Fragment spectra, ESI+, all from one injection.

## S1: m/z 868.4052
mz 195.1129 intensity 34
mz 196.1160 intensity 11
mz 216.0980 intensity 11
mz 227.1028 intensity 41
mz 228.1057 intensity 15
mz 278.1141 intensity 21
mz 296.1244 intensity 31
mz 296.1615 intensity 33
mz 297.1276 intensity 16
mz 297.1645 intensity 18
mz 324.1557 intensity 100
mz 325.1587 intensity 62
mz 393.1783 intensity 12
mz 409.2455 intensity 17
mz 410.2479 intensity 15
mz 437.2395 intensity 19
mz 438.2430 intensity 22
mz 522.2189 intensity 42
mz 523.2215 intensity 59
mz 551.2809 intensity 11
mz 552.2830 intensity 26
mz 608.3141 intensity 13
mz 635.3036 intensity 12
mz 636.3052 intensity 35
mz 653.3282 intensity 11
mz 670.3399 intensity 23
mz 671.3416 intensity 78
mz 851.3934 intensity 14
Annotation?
Best ion formula, uncertain: C37H58N9O15+. This scan alone may not settle the call. Retention time: 207 s.
Fragment ions: 671.3416 C33H47N6O9+ | 636.3052 C21H46N7O15+ | 523.2215 C15H35N6O14+ | 227.1028 C10H15N2O4+ | 216.0980 C8H14N3O4+ | 195.1129 C10H15N2O2+

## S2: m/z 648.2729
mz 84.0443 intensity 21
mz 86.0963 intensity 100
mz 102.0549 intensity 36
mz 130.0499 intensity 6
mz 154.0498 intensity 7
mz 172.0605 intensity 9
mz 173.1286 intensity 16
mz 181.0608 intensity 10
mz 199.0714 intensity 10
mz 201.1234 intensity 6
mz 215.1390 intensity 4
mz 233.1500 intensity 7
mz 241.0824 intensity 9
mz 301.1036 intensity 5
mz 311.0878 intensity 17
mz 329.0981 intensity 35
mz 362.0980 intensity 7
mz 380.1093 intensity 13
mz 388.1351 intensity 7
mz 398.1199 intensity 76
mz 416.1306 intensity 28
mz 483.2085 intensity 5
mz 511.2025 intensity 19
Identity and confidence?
Ion C26H42N5O14+, likely [M+H]+ of C26H41N5O14; structure open. Retention time: 208 s.
Fragment ions: 416.1306 C16H22N3O10+ | 398.1199 C16H20N3O9+ | 388.1351 C15H22N3O9+ | 380.1093 C16H18N3O8+ | 329.0981 C13H17N2O8+ | 311.0878 C13H15N2O7+ | 301.1036 C12H17N2O7+ | 241.0824 C10H13N2O5+ | 233.1500 C10H21N2O4+ | 215.1390 C10H19N2O3+ | 201.1234 C9H17N2O3+ | 199.0714 C8H11N2O4+ | 181.0608 C8H9N2O3+ | 173.1286 C8H17N2O2+ | 172.0605 C7H10NO4+ | 154.0498 C7H8NO3+ | 130.0499 C5H8NO3+ | 102.0549 C4H8NO2+ | 86.0963 C5H12N+ | 84.0443 C4H6NO+

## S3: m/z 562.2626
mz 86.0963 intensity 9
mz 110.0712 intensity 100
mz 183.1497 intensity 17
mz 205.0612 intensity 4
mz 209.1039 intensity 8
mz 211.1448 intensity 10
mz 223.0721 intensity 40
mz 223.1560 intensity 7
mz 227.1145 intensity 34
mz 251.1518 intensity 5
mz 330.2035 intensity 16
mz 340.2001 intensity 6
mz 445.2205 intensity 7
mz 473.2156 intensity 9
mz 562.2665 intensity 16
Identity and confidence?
Best ion formula, uncertain: C25H36N7O8+. Retention time: 208 s.
Fragment ions: 562.2665 C25H36N7O8+ precursor | 227.1145 C9H15N4O3+ | 223.1560 C11H19N4O+ | 211.1448 C11H19N2O2+ | 209.1039 C9H13N4O2+ | 205.0612 C10H9N2O3+ | 183.1497 C10H19N2O+ | 110.0712 C5H8N3+ | 86.0963 C5H12N+

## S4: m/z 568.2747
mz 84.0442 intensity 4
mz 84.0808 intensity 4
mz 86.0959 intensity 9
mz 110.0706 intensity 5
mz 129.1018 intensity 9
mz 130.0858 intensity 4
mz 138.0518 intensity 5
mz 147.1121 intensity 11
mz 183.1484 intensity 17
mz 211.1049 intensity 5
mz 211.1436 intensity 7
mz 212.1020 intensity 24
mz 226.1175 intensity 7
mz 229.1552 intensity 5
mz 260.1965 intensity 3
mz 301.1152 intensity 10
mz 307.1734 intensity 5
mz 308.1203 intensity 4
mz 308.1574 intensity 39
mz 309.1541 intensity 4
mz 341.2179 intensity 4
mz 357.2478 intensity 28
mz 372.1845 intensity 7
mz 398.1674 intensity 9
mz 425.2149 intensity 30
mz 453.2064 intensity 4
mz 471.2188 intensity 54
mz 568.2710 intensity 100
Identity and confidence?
By mass alone: 147.1121 C6H15N2O2+, 110.0706 C5H8N3+, 86.0959 C5H12N+, 84.0808 C5H10N+, 84.0442 C4H6NO+. Retention time: 209 s.

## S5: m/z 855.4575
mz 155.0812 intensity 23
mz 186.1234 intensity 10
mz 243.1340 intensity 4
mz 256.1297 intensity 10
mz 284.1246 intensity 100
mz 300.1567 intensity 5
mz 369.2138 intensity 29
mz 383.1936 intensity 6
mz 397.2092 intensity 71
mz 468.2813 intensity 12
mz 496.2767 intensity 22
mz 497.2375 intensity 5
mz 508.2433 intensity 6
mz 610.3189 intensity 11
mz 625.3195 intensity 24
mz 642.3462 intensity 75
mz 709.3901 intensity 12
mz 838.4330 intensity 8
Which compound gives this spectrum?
Ion C37H63N10O13+, likely [M+H]+ of C37H62N10O13; structure open. Retention time: 209 s.
Fragment ions: 838.4330 C37H60N9O13+ (loss of NH3) | 300.1567 C14H18N7O+ | 243.1340 C11H19N2O4+ | 186.1234 C8H16N3O2+ | 155.0812 C7H11N2O2+

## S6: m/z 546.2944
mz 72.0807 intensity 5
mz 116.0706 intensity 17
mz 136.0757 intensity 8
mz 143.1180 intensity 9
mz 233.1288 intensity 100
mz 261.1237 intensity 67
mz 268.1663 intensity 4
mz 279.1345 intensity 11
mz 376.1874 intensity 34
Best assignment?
Tentatively CC(N)C(=O)NC(C(=O)N1CCCC1C(=O)NC(Cc1ccc(O)cc1)C(=O)N1CCCC1C(=O)O)C(C)C or a related isomer (C27H39N5O7, [M+H]+). Class: Polypeptides. Retention time: 209 s.
Fragment ions: 376.1874 C19H26N3O5+ | 279.1345 C14H19N2O4+ | 268.1663 C13H22N3O3+ | 261.1237 C14H17N2O3+ | 233.1288 C13H17N2O2+ | 143.1180 C7H15N2O+ | 136.0757 C8H10NO+ | 116.0706 C5H10NO2+ | 72.0807 C4H10N+
Structure candidates for C27H39N5O7 [M+H]+, most likely first: CC(N)C(=O)NC(C(=O)N1CCCC1C(=O)NC(Cc1ccc(O)cc1)C(=O)N1CCCC1C(=O)O)C(C)C, p=62% | something else, p=38%

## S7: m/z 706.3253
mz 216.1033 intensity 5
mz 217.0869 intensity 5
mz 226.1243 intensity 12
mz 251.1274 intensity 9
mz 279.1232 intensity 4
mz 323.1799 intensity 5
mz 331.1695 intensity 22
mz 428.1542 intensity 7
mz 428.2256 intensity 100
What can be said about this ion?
Ion C32H48N7O9S+, likely [M+H]+ of C32H47N7O9S; structure open. Class: Polypeptides. This scan alone may not settle the call. Retention time: 209 s.
Fragment ions: 226.1243 C10H18N4S+• | 217.0869 C6H13N6OS+
Structure candidates for C32H47N7O9S [M+H]+, most likely first: CSCCC(N)C(=O)NC(Cc1ccccc1)C(=O)N1CCCC1C(=O)N1CCCC1C(=O)NC(CCC(N)=O)C(=O)NC(CO)C(=O)O (in silico), p=15% | something else, p=85%

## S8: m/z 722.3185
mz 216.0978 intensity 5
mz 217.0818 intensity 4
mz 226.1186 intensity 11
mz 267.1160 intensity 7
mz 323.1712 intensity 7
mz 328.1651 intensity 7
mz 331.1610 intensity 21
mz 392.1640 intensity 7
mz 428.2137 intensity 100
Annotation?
Best ion formula, uncertain: C32H48N7O10S+. Retention time: 210 s.
Fragment ions: 428.2137 C18H30N5O7+ | 226.1186 C10H16N3O3+ | 217.0818 C8H13N2O5+ | 216.0978 C8H14N3O4+
Structure candidates for C32H47N7O10S [M+H]+, most likely first: CS(=O)CCC(N)C(=O)NC(Cc1ccccc1)C(=O)N1CCCC1C(=O)N1CCCC1C(=O)NC(CCC(N)=O)C(=O)NC(CO)C(=O)O (in silico), p=10% | something else, p=90%

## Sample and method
Sample origin: Escherichia coli
Acquired on: Orbitrap ID-X
Method: Orbitrap ID-X LC-MS/MS
Medium: LB
Extract: methanol pellet extraction
Dataset: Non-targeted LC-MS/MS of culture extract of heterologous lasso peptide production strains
Keywords: Lasso Peptides, Heterologous Production, Natural Products
